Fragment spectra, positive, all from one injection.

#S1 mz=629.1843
MID, 5-20%: m/z 124.080, 184.049 [C10H9NaO2+•], 245.063 [C8H14NaO7+], 247.076 [C17H11O2+], 287.038 [C11H11O9+], 292.111, 295.132 [C19H19O3+], 323.127 [C20H19O4+], 333.115 [C12H22NaO9+], 341.111, 344.019, 345.109 [C20H18NaO4+], 602.463
HIGH, >20%: m/z 137.059 [C8H9O2+], 161.059 [C10H9O2+], 175.075 [C11H11O2+], 187.075 [C12H11O2+], 199.075 [C13H11O2+], 251.107 [C17H15O2+], 279.102 [C18H15O3+], 289.053 [C9H14NaO9+], 291.102, 311.128
Annotation: Likely formula C29H34O14 ([M+Na]+, ion C29H34NaO14+). Class: 2-arylbenzofuran flavonoids. Estimated probability 0.89. tR 9.9 min.
Chance of each structure for C29H34O14 [M+Na]+: COc1cc(C2Oc3c(OC)cc(C=CCOC4OC(COC(=O)CC(=O)O)C(O)C(O)C4O)cc3C2CO)ccc1O (in silico): 0.14 | something else: 0.86

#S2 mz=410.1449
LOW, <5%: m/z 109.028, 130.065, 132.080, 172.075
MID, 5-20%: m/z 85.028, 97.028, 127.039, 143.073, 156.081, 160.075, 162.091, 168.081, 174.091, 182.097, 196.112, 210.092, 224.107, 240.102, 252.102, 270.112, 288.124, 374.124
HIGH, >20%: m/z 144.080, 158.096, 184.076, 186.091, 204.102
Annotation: Low-mass fragments fit 168.081 C12H10N+, 158.096 C11H12N+, 156.081 C11H10N+, 144.080 C10H10N+, 127.039 C6H7O3+, 97.028 C5H5O2+, 85.028 C4H5O2+. tR 9.9 min.

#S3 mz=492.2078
LOW, <5%: m/z 107.984
MID, 5-20%: m/z 113.858, 127.075 [C7H11O2+], 131.071 [C6H11O3+], 475.508, 483.428, 483.505
HIGH, >20%: m/z 145.086 [C7H13O3+]
Annotation: Likely formula C21H30O12 ([M+NH4]+, ion C21H34NO12+). Estimated probability 0.89. tR 9.9 min.

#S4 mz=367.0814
LOW, <5%: m/z 248.047, 276.041, 278.058, 293.079 [C18H13O4+ (C2H2O3 lost)], 335.009
MID, 5-20%: m/z 235.074 [C16H11O2+ (C4H4O5 lost)], 259.038, 289.048, 307.060, 308.068, 317.043, 353.066, 367.082 [precursor]
HIGH, >20%: m/z 263.070 [C17H11O3+ (C3H4O4 lost)], 291.065 [C18H11O4+ (C2H4O3 lost)], 306.052 [C18H10O5+•], 321.075 [C19H13O5+ (CH2O2 lost)], 335.055 [C19H11O6+ (CH4O lost)], 349.070 [C20H13O6+ (H2O lost)]
Annotation: Likely formula C20H14O7 ([M+H]+, ion C20H15O7+). Estimated probability 0.90. tR 9.9 min.

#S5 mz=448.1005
MID, 5-20%: m/z 151.038 [C8H7O3+], 287.087, 329.068
HIGH, >20%: m/z 287.055 [C15H11O6+ (C4H12KNO3 lost)]
Annotation: Likely formula C19H23NO9 ([M+K]+, ion C19H23KNO9+). This ion alone may not settle the call. Estimated probability 0.90. tR 10.0 min.

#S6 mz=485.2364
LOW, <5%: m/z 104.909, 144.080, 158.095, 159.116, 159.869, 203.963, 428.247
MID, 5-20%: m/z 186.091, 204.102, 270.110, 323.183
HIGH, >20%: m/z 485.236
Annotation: Ion formula C22H38NaO10+; adduct and structure open. A better scan would help confirm this. tR 10.0 min.

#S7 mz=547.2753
LOW, <5%: m/z 85.028 [C4H5O2+], 99.080 [C6H11O+], 145.050 [C6H9O4+], 177.074
MID, 5-20%: m/z 107.085 [C8H11+], 109.028 [C6H5O2+], 113.059 [C6H9O2+], 121.101 [C9H13+], 127.039 [C6H7O3+], 133.101 [C10H13+], 149.133 [C11H17+], 151.111 [C10H15O+], 159.065 [C7H11O4+], 163.148 [C12H19+], 173.132 [C13H17+], 209.153 [C13H21O2+]
HIGH, >20%: m/z 117.054 [C5H9O3+], 141.054 [C7H9O3+], 149.096 [C10H13O+], 191.143 [C13H19O+], 299.092
Annotation: Likely formula C26H42O12 ([M+H]+, ion C26H43O12+). Class: Saccharolipids. Estimated probability 0.76. tR 10.1 min.

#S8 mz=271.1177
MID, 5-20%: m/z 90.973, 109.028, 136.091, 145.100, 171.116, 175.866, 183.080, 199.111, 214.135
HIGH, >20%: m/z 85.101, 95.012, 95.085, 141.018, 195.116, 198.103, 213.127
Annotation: Losses from the precursor: C6H8O6 to 95.085. Low-mass fragments fit 141.018 C6H5O4+, 109.028 C6H5O2+, 95.085 C7H11+, 95.012 C5H3O2+, 85.101 C6H13+. tR 10.1 min.

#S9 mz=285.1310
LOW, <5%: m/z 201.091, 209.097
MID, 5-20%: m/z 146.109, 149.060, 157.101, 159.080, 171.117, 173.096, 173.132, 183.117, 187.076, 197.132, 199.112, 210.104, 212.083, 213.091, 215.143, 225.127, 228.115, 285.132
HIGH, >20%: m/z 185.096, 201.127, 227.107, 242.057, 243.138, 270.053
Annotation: Likely calcium adduct ion: CaC12H25N2OS+. Estimated probability 0.54. tR 10.1 min.

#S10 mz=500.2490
LOW, <5%: m/z 201.091 [C13H13O2+], 201.127 [C14H17O+]
MID, 5-20%: m/z 123.080 [C8H11O+], 135.080 [C9H11O+], 149.059 [C9H9O2+], 187.075 [C12H11O2+], 215.143 [C15H19O+], 225.128 [C16H17O+], 257.153 [C17H21O2+]
HIGH, >20%: m/z 227.106 [C15H15O2+], 243.138 [C16H19O2+], 285.148
Annotation: Likely formula C24H34O10 ([M+NH4]+, ion C24H38NO10+). Estimated probability 0.77. tR 10.1 min.

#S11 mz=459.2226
LOW, <5%: m/z 153.127 [C10H17O+], 165.163 [C12H21+]
MID, 5-20%: m/z 95.085 [C7H11+], 107.085 [C8H11+], 121.101 [C9H13+], 123.080 [C8H11O+], 123.116 [C9H15+], 133.101 [C10H13+], 137.096 [C9H13O+], 149.132 [C11H17+], 151.111 [C10H15O+], 151.148 [C11H19+], 211.169 [C13H23O2+]
HIGH, >20%: m/z 109.101 [C8H13+], 119.085 [C9H11+], 135.116 [C10H15+], 175.148 [C13H19+], 193.158 [C13H21O+]
Annotation: [M+H]+ of C22H34O10; a weak lead is CC1=CC(=O)CC(C)(C)C1CCC(C)OC1OC(COC(=O)CC(=O)O)C(O)C(O)C1O or something close to it. Class: Fatty Acyls. Estimated probability 0.69. tR 10.1 min.
Chance of each structure for C22H34O10 [M+H]+: CC1=CC(=O)CC(C)(C)C1CCC(C)OC1OC(COC(=O)CC(=O)O)C(O)C(O)C1O: 0.69 | something else: 0.31

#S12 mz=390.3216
LOW, <5%: m/z 174.149 [C9H20NO2+], 306.279
MID, 5-20%: m/z 95.085 [C7H11+], 100.076 [C5H10NO+], 260.238, 278.249, 296.259, 318.279 [C21H36NO+ (H8O4 lost)], 336.290, 354.301, 372.310 [C21H42NO4+ (H2O lost)]
HIGH, >20%: m/z 102.091 [C5H12NO+]
Annotation: Likely formula C21H43NO5 ([M+H]+, ion C21H44NO5+). Estimated probability 0.82. tR 10.2 min.

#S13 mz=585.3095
LOW, <5%: m/z 217.160
MID, 5-20%: m/z 105.070 [C8H9+], 119.085 [C9H11+], 121.101 [C9H13+], 131.085 [C10H11+], 147.117 [C11H15+], 149.131 [C11H17+], 159.117 [C12H15+], 161.132 [C12H17+], 173.133 [C13H17+], 175.148 [C13H19+], 185.133, 187.148 [C14H19+], 189.163 [C14H21+], 199.148 [C15H19+], 201.163 [C15H21+], 223.171, 255.065 [C15H11O4+], 284.067 [C16H12O5+•], 297.115 [C15H21O4S+], 301.114, 423.326, 475.305 [C28H43O6+ (C2H6O3S lost)], 566.975, 567.127
HIGH, >20%: m/z 203.143 [C14H19O+], 205.159 [C14H21O+], 285.076 [C16H13O5+], 441.337, 487.344
Annotation: Tentative composition C30H49O9S+. Estimated probability 0.54. tR 10.2 min.

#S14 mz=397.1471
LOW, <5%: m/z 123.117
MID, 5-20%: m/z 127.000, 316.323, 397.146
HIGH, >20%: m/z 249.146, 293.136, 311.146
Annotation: Ion formula C17H26NaO9+; adduct and structure open. Possibly formed in the source. tR 10.2 min.

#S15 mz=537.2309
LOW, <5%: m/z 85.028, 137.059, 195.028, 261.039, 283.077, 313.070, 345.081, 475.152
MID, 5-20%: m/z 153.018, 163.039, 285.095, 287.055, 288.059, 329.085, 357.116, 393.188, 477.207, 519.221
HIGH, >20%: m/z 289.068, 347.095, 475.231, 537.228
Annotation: Likely formula C25H38O11 ([M+Na]+, ion C25H38NaO11+). tR 10.2 min.

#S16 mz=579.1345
LOW, <5%: m/z 163.075 [C10H11O2+]
HIGH, >20%: m/z 191.070 [C11H11O3+], 331.081 [C17H15O7+]
Annotation: [M+H]+ of C26H26O15; a weak lead is tricin 7-(6-malonylglucoside), COc1cc(-c2cc(=O)c3c(O)cc(OC4OC(COC(=O)CC(=O)O)C(O)C(O)C4O)cc3o2)cc(OC)c1O or something close to it. Estimated probability 0.51. tR 10.2 min.
Chance of each structure: COc1cc(-c2[o+]c3cc(O)cc(O)c3cc2OC2OC(COC(=O)CC(=O)O)C(O)C(O)C2O)cc(OC)c1O as [M]+: 0.07 | tricin 7-(6-malonylglucoside), COc1cc(-c2cc(=O)c3c(O)cc(OC4OC(COC(=O)CC(=O)O)C(O)C(O)C4O)cc3o2)cc(OC)c1O as [M+H]+: 0.04 | something else: 0.89

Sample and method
Source: Sorghum bicolor
Mass spectrometer: Orbitrap Fusion
Study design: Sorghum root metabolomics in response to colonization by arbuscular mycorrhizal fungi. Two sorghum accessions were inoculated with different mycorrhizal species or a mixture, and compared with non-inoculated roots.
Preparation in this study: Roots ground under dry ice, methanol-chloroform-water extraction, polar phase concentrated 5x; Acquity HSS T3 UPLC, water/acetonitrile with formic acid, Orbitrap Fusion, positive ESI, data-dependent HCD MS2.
Material: root
Method: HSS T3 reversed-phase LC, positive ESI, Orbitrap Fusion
Strain: accession PI29
Title: Sorghum Root Metabolomics
Repository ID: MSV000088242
